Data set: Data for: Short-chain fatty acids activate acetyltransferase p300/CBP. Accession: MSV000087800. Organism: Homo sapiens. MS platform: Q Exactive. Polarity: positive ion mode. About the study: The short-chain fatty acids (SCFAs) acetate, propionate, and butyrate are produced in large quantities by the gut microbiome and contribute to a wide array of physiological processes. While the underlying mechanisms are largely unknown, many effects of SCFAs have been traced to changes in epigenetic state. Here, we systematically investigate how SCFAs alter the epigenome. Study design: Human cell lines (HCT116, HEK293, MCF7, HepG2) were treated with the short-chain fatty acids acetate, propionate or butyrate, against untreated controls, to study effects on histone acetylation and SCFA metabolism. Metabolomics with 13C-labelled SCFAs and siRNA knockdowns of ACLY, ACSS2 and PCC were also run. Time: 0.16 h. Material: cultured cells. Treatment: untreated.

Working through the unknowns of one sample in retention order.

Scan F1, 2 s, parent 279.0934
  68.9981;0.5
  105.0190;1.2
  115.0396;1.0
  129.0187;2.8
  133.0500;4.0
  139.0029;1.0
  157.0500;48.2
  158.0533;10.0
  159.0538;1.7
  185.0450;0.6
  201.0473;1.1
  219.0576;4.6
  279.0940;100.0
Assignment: Ion formula probably C18H16OP+.

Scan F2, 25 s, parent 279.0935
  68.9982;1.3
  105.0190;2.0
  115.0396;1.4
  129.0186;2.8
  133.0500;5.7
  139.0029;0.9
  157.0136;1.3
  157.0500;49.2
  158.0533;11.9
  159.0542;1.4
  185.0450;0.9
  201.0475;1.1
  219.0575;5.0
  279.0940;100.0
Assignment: Ion formula probably C18H16OP+.

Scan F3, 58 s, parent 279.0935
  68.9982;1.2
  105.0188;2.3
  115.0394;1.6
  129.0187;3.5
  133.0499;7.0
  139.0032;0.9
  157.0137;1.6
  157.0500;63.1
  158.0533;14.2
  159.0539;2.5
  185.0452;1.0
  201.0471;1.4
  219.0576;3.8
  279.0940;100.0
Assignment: Ion formula probably C18H16OP+.

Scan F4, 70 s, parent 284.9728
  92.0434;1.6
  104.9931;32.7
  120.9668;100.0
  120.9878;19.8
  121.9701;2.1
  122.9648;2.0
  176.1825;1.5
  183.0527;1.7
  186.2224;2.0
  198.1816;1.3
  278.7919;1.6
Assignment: Reads as inorganic or metal-containing ion.

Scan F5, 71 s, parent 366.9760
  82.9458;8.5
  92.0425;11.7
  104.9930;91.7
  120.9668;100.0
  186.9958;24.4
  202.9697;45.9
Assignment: Reads as salt cluster ion (C6H12O10PNa4+).

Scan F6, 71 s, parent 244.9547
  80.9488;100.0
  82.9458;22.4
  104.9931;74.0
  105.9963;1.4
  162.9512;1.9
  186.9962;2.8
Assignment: Reads as inorganic or metal-containing ion.

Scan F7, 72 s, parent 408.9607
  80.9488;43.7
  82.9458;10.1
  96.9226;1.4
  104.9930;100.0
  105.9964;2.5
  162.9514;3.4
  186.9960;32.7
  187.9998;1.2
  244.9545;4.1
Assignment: Reads as salt cluster ion (C8H12O8ClNa6+).

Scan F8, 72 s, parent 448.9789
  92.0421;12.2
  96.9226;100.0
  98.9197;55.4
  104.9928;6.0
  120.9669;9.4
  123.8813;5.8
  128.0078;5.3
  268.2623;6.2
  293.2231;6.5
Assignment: Reads as inorganic or metal-containing ion. A better scan would help confirm this.
